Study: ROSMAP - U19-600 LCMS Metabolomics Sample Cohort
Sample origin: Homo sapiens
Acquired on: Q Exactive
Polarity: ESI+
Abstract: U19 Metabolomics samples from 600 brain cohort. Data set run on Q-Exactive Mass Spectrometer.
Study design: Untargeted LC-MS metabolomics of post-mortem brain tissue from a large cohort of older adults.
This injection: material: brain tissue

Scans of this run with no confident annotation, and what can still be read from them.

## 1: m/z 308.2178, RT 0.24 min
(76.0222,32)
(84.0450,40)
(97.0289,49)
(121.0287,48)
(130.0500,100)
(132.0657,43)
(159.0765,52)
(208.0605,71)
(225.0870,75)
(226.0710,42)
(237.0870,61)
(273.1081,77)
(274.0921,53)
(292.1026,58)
Fragments with one fitting formula: 132.0657 C5H10NO3+, 130.0500 C5H8NO3+, 97.0289 C5H5O2+, 84.0450 C4H6NO+. No formula scored well. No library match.

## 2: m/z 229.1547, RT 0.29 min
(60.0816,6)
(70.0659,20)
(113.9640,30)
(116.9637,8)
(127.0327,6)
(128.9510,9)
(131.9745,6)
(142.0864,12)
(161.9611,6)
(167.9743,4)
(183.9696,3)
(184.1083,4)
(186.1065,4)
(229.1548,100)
Ion formula probably C11H21N2O3+. A better scan would help confirm this.

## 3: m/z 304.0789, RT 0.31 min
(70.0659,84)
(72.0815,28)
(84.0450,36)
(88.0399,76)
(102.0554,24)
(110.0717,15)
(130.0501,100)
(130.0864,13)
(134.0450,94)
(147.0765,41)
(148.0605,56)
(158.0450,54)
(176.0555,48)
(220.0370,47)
Fragments with one fitting formula: 158.0450 C6H8NO4+, 148.0605 C5H10NO4+, 147.0765 C5H11N2O3+, 130.0864 C6H12NO2+, 130.0501 C5H8NO3+, 110.0717 C5H8N3+, 102.0554 C4H8NO2+, 88.0399 C3H6NO2+, 84.0450 C4H6NO+. No formula scored well. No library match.

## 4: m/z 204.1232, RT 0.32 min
(60.0816,16) C3H10N+
(70.0658,10) C4H8N+
(84.0450,5) C4H6NO+
(85.0290,100) C4H5O2+
(97.0289,12) C5H5O2+
(99.0445,6) C5H7O2+
(100.0762,5) C5H10NO+
(109.0288,15) C6H5O2+ loss of C3H13NO2
(114.0553,10) C5H8NO2+ loss of C4H10O2
(127.0392,6) C6H7O3+ loss of C3H11NO
(142.0322,13)
(145.0496,15) C6H9O4+ loss of C3H9N
(158.1289,7)
(204.1230,36) C9H18NO4+ (precursor)
The ion is C9H18NO4+. A better scan would help confirm this. Estimated probability 0.98.

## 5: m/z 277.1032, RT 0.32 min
(70.0658,22) C4H8N+
(72.0815,11) C4H10N+
(84.0450,58) C4H6NO+
(86.0606,17) C4H8NO+
(102.0554,23) C4H8NO2+
(114.0553,13) C5H8NO2+
(122.0274,13)
(130.0501,71) C5H8NO3+
(142.0265,100) C6H6O4+•
(147.0765,26) C5H11N2O3+
(148.0605,58) C5H10NO4+
(163.0615,41) C6H11O5+
(177.9560,23)
(205.9512,13)
[M+H]+ of C10H16N2O7; best candidate, uncertain: .gamma.-Glutamyl-L-glutamic Acid, NC(CCC(=O)NC(CCC(=O)O)C(=O)O)C(=O)O. Estimated probability 0.58.
Possible structures for C10H16N2O7 [M+H]+ (probability): .gamma.-Glutamyl-L-glutamic Acid, NC(CCC(=O)NC(CCC(=O)O)C(=O)O)C(=O)O: 58% | Glu-glu, NC(CCC(=O)O)C(=O)NC(CCC(=O)O)C(=O)O: 11% | 2-[(4-amino-1-carboxy-4-oxobutyl)amino]pentanedioic acid, NC(=O)CCC(NC(CCC(=O)O)C(=O)O)C(=O)O: 3% | not listed: 28%

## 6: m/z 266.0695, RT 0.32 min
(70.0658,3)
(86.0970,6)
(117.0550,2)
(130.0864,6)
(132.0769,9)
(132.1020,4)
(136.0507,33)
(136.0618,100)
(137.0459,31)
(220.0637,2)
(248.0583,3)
The ion is C9H16NO6S+. A better scan would help confirm this.

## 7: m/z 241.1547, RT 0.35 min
(58.0659,2) C3H8N+
(70.0658,13) C4H8N+
(84.0815,2) C5H10N+
(98.9846,4)
(109.0288,4) C6H5O2+
(112.0873,2)
(113.0713,5) C5H9N2O+
(120.0115,2)
(127.0390,2) C6H7O3+
(156.0769,1)
(196.0971,3) C10H14NO3+ loss of C2H7N
(196.1070,2)
(226.0824,1)
(241.1546,100) C12H21N2O3+ (precursor)
Ion formula probably C12H21N2O3+. Estimated probability 0.60.

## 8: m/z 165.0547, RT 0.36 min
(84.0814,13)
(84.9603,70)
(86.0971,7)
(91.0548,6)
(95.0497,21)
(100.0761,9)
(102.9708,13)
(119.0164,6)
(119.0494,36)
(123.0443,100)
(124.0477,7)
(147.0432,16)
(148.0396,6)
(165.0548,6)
Losses from the precursor: C2H2O to 123.0443, CH2O2 to 119.0494. Fragments with one fitting formula: 123.0443 C7H7O2+, 100.0761 C5H10NO+, 95.0497 C6H7O+, 91.0548 C7H7+, 86.0971 C5H12N+. No formula scored well. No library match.

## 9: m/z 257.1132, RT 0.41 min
(70.0659,48) C4H8N+
(72.0814,9) C4H10N+
(84.0450,11) C4H6NO+
(86.0970,12) C5H12N+
(99.0445,52) C5H7O2+
(104.1074,100) C5H14NO+
(112.0873,11)
(125.0712,16) C6H9N2O+
(127.0503,29) C5H7N2O2+
(194.1290,9)
(197.0923,12) C9H13N2O3+ loss of C2H4O2
(240.0864,15) C11H14NO5+ loss of NH3
(241.0823,14) C10H13N2O5+ loss of CH4
(257.1131,31) C11H17N2O5+ (precursor)
Ion formula probably C11H17N2O5+. Estimated probability 0.89.
Possible structures for C11H16N2O5 [M+H]+ (probability): O=C(O)C1CCCN1C(=O)N1CCCC1C(=O)O: 6% | O=C(O)C1CCCN1C(=O)C1CCCN1C(=O)O: 5% | not listed: 89%

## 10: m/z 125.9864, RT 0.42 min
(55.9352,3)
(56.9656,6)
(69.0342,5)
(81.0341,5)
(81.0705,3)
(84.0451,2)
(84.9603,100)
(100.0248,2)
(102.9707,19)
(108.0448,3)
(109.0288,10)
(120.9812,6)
Likely calcium adduct ion: CaC3H4NO2+. Estimated probability 0.65.

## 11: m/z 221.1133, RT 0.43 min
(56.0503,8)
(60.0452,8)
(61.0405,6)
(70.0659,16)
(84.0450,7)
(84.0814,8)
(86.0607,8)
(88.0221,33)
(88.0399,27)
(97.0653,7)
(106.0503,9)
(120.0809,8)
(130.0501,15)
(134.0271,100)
Ion formula probably C8H17N2O5+. A better scan would help confirm this. Much of the strong signal is not assigned to this ion.

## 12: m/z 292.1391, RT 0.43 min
(70.0658,32) C4H8N+
(84.0814,91) C5H10N+
(86.0970,35) C5H12N+
(88.0399,37) C3H6NO2+
(120.0810,35) C8H10N+
(129.1026,28)
(130.0501,21) C5H8NO3+
(147.0765,20)
(210.1124,21) C11H16NO3+ loss of CH6O4
(230.1388,45) C11H20NO4+ loss of CH2O3
(250.8800,17)
(258.1336,52)
(268.8906,56)
(276.1443,100)
The ion is C12H22NO7+. Estimated probability 0.92.

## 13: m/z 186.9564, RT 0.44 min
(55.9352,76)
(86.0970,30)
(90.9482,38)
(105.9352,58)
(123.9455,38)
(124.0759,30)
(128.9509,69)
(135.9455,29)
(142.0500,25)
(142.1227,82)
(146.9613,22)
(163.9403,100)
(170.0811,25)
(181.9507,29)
Reads as inorganic or metal-containing ion. Estimated probability 0.80.

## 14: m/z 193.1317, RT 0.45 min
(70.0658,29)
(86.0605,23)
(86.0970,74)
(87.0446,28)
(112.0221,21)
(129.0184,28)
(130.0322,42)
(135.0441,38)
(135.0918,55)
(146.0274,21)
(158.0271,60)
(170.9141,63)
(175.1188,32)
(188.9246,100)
Fragments with one fitting formula: 135.0918 C8H11N2+, 86.0970 C5H12N+, 86.0605 C4H8NO+. No formula scored well. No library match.

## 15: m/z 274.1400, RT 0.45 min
(60.0565,48)
(70.0659,61) C4H8N+
(72.0815,18) C4H10N+
(99.0446,51) C5H7O2+
(114.1029,25) C5H12N3+
(130.0500,21) C5H8NO3+
(130.0977,35) C5H12N3O+
(158.0926,17) C6H12N3O2+
(168.1384,100) C10H18NO+
(169.1416,21)
(170.1541,36) C10H20NO+
(214.1440,28)
(215.0892,37)
(239.1026,14) C11H15N2O4+ loss of H2O + NH3
Ion formula probably C11H20N3O5+. Estimated probability 0.57.

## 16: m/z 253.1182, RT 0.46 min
(70.0658,20) C4H8N+
(112.0873,6)
(114.0665,6)
(120.0811,100) C8H10N+
(121.0846,10)
(150.0919,14) C9H12NO+
(170.0127,8)
(182.0814,12) C9H12NO3+ loss of C3H5NO
(188.0233,16)
(193.0975,7) C10H13N2O2+ loss of C2H4O2
(196.0973,7) C10H14NO3+ loss of C2H3NO
(211.9408,7)
(229.9279,7)
(253.1176,8) C12H17N2O4+ (precursor)
Likely formula C12H16N2O4 ([M+H]+, ion C12H17N2O4+). Estimated probability 0.79.

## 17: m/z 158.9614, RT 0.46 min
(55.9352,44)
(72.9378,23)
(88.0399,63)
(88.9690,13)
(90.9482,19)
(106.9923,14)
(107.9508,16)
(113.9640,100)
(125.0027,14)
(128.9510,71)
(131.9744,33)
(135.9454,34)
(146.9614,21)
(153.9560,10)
Reads as inorganic or metal-containing ion. Estimated probability 0.80.

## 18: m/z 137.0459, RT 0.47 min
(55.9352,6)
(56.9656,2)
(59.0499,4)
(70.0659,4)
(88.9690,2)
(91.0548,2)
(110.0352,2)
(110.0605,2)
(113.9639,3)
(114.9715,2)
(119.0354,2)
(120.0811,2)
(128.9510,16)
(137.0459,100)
Likely formula C5H4N4O ([M+H]+, ion C5H5N4O+).

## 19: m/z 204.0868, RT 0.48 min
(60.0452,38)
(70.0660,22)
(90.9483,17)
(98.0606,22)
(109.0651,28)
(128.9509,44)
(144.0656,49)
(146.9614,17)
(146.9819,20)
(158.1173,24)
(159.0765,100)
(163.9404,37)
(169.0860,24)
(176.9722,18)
The ion is C8H14NO5+. A better scan would help confirm this. Much of the strong signal is not assigned to this ion.

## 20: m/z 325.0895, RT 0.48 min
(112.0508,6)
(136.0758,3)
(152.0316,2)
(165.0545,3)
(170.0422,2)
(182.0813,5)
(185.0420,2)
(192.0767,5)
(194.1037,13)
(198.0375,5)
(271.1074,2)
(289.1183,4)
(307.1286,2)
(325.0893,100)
Fragments with one fitting formula: 136.0758 C8H10NO+, 112.0508 C4H6N3O+. No formula scored well. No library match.

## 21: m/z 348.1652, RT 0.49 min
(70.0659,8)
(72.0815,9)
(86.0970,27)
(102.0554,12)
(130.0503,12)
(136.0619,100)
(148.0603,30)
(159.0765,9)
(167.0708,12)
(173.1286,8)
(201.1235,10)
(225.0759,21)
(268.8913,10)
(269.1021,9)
Ion formula probably C15H26NO8+. The call may need more than this one scan.

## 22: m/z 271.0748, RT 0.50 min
(70.0659,19) C4H8N+
(110.0717,11)
(127.0868,13) C6H11N2O+
(134.0603,9) C8H8NO+
(150.0550,19) C8H8NO2+
(152.0707,100) C8H10NO2+
(157.9900,13)
(176.0946,20) C10H12N2O+•
(203.9956,11)
(217.9747,9)
(219.0767,15) C11H11N2O3+ loss of H4OS
(227.0849,19) C10H15N2O2S+ loss of CO2
(237.0870,13) C11H13N2O4+ loss of H2S
(271.0745,46) C11H15N2O4S+ (precursor)
Likely formula C11H14N2O4S ([M+H]+, ion C11H15N2O4S+). Estimated probability 0.76.
Possible structures for C11H14N2O4S [M+H]+ (probability): Cc1ncc(CO)c(C2NC(C(=O)O)CS2)c1O: 23% | Cc1ncc(CO)c(C=NC(CS)C(=O)O)c1O (in silico): 4% | not listed: 73%

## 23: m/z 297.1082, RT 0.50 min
(70.0659,24) C4H8N+
(88.0399,31) C3H6NO2+
(120.0811,57) C8H10N+
(123.0442,21) C7H7O2+
(131.0578,21)
(132.0810,39) C9H10N+
(136.0758,45) C8H10NO+
(165.0548,47) C9H9O3+
(166.0725,100)
(182.0815,49) C9H12NO3+
(234.1124,85)
(251.1028,23) C12H15N2O4+ loss of CH2O2
(262.1074,38)
(280.1178,91)
The ion is C13H17N2O6+. Estimated probability 0.92.

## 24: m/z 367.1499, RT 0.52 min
(120.0810,77) C8H10N+
(136.0758,100) C8H10NO+
(144.0807,12) C10H10N+
(153.0549,13) C8H9O3+
(156.0810,20) C11H10N+
(166.0864,54) C9H12NO2+
(170.0602,12) C11H8NO+
(171.0655,16) C8H11O4+
(202.0863,17) C12H12NO2+
(222.0439,17)
(229.0974,14) C13H13N2O2+
(230.0814,33) C13H12NO3+
(239.1024,17) C11H15N2O4+
(247.1078,19) C13H15N2O3+
Likely formula C17H22N2O7 ([M+H]+, ion C17H23N2O7+). Estimated probability 0.76.
Possible structures for C17H22N2O7 [M+H]+ (probability): Tryptophan 2-C-mannoside, NC(Cc1c(C2OC(CO)C(O)C(O)C2O)[nH]c2ccccc12)C(=O)O: 28% | 1-beta-D-Glucopyranosyl-L-tryptophan, NC(Cc1cn(C2OC(CO)C(O)C(O)C2O)c2ccccc12)C(=O)O: 7% | not listed: 65%

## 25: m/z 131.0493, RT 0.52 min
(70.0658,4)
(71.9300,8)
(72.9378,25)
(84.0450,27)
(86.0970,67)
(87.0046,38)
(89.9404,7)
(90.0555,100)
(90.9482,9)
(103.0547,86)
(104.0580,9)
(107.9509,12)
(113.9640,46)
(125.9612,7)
Losses from the precursor: CO to 103.0547. Fragments with one fitting formula: 103.0547 C8H7+. No formula scored well. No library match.

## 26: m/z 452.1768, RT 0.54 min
(57.0344,9) C3H5O+
(69.0343,36) C4H5O+
(73.0292,13) C3H5O2+
(85.0290,38) C4H5O2+
(87.0447,35) C4H7O2+
(97.0289,72) C5H5O2+
(109.0290,24) C6H5O2+
(115.0393,100) C5H7O3+
(133.0498,48) C5H9O4+
(141.0547,59) C7H9O3+
(145.0499,16) C6H9O4+
(150.0761,12) C5H12NO4+
(165.0551,21) C9H9O3+
(219.0654,12) C12H11O4+
[M+NH4]+ of C18H26O12; a weak lead is COc1cc(OC2OC(COC3OCC(O)(CO)C3O)C(O)C(O)C2O)ccc1O or something close to it. Estimated probability 0.52.
Possible structures for C18H26O12 [M+NH4]+ (probability): COc1cc(OC2OC(COC3OCC(O)(CO)C3O)C(O)C(O)C2O)ccc1O: 32% | COc1cc(OC2OC(CO)C(O)C(O)C2OC2OCC(O)(CO)C2O)ccc1O: 5% | not listed: 63%

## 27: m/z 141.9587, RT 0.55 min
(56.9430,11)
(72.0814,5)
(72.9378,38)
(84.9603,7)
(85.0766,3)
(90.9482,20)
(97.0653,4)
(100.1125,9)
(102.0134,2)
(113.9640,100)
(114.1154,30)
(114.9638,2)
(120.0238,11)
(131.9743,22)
Reads as inorganic or metal-containing ion. Estimated probability 0.80.

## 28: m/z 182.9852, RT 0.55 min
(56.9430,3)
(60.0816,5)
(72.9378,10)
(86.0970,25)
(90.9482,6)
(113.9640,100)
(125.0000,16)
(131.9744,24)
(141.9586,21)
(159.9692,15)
Reads as inorganic or metal-containing ion. Estimated probability 0.80.

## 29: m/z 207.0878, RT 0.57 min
(59.0499,3)
(71.0498,31) C4H7O+
(76.0763,3)
(84.9602,4)
(87.0446,6) C4H7O2+
(103.0392,6)
(109.0289,3)
(137.0459,100) C5H5N4O+ loss of C4H6O
(138.0492,9)
(146.0600,13)
(156.9747,4)
(184.9697,7)
(202.9803,4)
(207.0877,100) C9H11N4O2+ (precursor)
Likely formula C9H10N4O2 ([M+H]+, ion C9H11N4O2+). Estimated probability 0.82.
Possible structures for C9H10N4O2 [M+H]+ (probability): CC(=O)CCn1cnc2c(=O)[nH]cnc21 (in silico): 9% | CC(=O)CCn1cnc2nc[nH]c(=O)c21 (in silico): 5% | 9-(oxolan-2-yl)-1H-purin-6-one, O=c1[nH]cnc2c1ncn2C1CCCO1: 4% | 9-[(Z)-4-hydroxybut-2-enyl]-1H-purin-6-one, O=c1[nH]cnc2c1ncn2CC=CCO: 3% | not listed: 79%
